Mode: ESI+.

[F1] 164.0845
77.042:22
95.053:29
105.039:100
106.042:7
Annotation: Tentative formulas, best first: C5H14N3OS+, score 0.36. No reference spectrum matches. RT 4.5 min.

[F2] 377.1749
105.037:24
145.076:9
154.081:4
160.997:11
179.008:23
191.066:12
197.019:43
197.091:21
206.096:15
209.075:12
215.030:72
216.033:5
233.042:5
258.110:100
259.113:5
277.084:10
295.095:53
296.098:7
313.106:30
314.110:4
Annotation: Tentative formulas, best first: C16H29N2O6S+, score 0.14. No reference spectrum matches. RT 4.6 min.

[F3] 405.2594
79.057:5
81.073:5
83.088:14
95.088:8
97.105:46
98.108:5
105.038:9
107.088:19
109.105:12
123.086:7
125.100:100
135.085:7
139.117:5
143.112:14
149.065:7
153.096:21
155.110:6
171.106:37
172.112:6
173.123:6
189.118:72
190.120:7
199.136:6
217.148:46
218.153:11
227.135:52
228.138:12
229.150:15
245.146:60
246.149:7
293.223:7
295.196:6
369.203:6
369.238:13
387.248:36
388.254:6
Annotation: Mass differences fit H2O to 387.248, 2 H2O to 369.238. No confident formula. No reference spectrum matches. RT 4.7 min.

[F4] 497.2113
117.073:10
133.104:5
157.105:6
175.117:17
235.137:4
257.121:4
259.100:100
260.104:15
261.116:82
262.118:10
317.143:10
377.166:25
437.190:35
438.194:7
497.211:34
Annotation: Mass differences fit C2H4O2 to 437.190. Tentative formulas, best first: C27H33N2O5S+, score 0.13. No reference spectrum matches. RT 4.8 min.

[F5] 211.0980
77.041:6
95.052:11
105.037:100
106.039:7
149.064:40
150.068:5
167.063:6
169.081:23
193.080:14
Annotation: Tentative composition C11H15O4+. This scan alone may not settle the call. Some main peaks are unassigned, so the spectrum may be mixed. RT 4.8 min.

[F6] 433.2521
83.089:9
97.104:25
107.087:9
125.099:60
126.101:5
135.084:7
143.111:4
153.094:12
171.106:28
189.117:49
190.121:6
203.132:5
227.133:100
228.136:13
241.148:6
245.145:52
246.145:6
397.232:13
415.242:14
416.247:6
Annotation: Mass differences fit H2O to 415.242, 2 H2O to 397.232. Low-mass fragments fit 107.087 C8H11+. No confident formula. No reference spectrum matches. RT 4.9 min.

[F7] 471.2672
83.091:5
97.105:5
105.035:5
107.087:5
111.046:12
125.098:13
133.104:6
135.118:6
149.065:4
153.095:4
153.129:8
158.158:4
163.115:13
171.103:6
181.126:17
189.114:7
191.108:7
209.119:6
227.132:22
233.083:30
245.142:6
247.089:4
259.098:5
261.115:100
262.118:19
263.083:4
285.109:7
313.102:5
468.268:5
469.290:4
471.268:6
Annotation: Low-mass fragments fit 135.118 C10H15+, 125.098 C8H13O+, 111.046 C6H7O2+. No confident formula. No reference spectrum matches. RT 5.0 min.

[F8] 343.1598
105.036:100
106.038:8
123.083:5
135.047:8
149.063:12
163.079:85
164.082:9
179.073:11
193.128:7
211.139:4
285.108:7 [C18H18ClO+ loss of C2H6N2]
Annotation: Tentative composition C20H24ClN2O+. This scan alone may not settle the call. RT 5.0 min.

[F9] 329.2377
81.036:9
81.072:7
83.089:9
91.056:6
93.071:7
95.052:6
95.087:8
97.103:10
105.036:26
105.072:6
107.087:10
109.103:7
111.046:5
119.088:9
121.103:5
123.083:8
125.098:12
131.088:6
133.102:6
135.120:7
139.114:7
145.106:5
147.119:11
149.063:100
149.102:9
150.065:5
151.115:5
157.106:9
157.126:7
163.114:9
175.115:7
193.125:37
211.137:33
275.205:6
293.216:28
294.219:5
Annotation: Mass differences fit 2 H2O to 293.216. Low-mass fragments fit 107.087 C8H11+, 95.087 C7H11+, 93.071 C7H9+. No confident formula. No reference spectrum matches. RT 5.0 min.

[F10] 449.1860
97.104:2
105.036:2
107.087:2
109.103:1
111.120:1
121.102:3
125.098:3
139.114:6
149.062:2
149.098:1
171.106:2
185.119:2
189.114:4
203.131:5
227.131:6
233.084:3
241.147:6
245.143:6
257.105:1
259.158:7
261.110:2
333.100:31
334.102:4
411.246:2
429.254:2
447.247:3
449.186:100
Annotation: Low-mass fragments fit 139.114 C9H15O+, 125.098 C8H13O+, 121.102 C9H13+, 107.087 C8H11+. No confident formula. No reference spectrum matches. RT 5.1 min.

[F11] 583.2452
95.050:5 [C6H7O+]
117.072:4
143.088:23
159.119:7 [C12H15+]
183.118:6 [C14H15+]
201.131:30
202.134:4
261.152:6
267.159:4 [C15H23O4+]
283.136:7 [C18H19O3+]
321.171:3 [C18H25O5+]
337.111:5 [C13H21O10+]
343.157:15
403.179:22
404.185:5
463.202:40 [C24H31O9+]
464.202:12
523.160:4
523.222:73 [C26H35O11+ loss of C2H4O2]
524.224:21
525.235:4 [C26H37O11+ loss of C2H2O2]
580.357:3
581.307:3
581.372:7
583.247:100 [precursor]
Annotation: Tentative composition C28H39O13+. This scan alone may not settle the call. RT 5.1 min.

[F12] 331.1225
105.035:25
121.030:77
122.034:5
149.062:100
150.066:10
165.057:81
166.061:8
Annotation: Tentative formulas, best first: C16H19N4O2S+, score 0.51. If right, neutral C16H18N4O2S, [M+H]+. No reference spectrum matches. RT 5.2 min.

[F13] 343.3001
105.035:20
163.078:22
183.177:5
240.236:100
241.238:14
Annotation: Ion formula C19H39N2O3+; adduct and structure open. This scan alone may not settle the call. Some main peaks are unassigned, so the spectrum may be mixed. RT 5.2 min.

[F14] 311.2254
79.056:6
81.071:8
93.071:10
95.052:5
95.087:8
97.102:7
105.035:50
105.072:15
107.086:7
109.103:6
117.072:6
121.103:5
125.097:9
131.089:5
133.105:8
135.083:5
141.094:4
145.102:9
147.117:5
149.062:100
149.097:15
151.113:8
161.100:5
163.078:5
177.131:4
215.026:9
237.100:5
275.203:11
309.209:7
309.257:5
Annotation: Tentative composition C18H31O4+. Some main peaks are unassigned, so the spectrum may be mixed. RT 5.2 min.

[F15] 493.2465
95.086:3 [C7H11+]
105.036:6
105.072:3 [C8H9+]
111.079:3
121.030:6 [C7H5O2+]
135.119:4
137.059:3
147.118:3 [C11H15+]
149.061:10 [C9H9O2+]
153.094:4
163.076:4 [C10H11O2+]
163.114:5
197.015:4
209.124:4
211.101:6
215.026:5
227.132:4
231.132:4
233.082:5
245.139:3
247.092:3 [C12H16NaO4+]
249.113:55 [C14H17O4+]
250.115:5
267.057:5
267.124:7
285.067:9
303.039:5
305.141:23 [C17H21O5+]
306.151:3
491.269:13
491.306:14
493.246:100 [precursor]
Annotation: Tentative composition C24H38NaO9+. This scan alone may not settle the call. RT 5.2 min.

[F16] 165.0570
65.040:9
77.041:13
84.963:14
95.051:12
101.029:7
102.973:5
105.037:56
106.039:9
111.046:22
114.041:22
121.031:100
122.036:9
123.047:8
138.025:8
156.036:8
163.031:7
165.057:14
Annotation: Low-mass fragments fit 95.051 C6H7O+, 65.040 C5H5+. Tentative formulas, best first: C6H13O3S+, score 0.11. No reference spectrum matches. RT 5.2 min.

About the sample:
Organism or sample type: Homo sapiens
Mass spectrometer: maXis
Preparation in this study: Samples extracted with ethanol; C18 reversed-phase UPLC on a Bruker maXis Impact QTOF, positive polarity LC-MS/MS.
Method: C18 RP-UPLC maXis Impact positive mode
Clinical group: healthy late preterm infant
Material: oral cavity swab
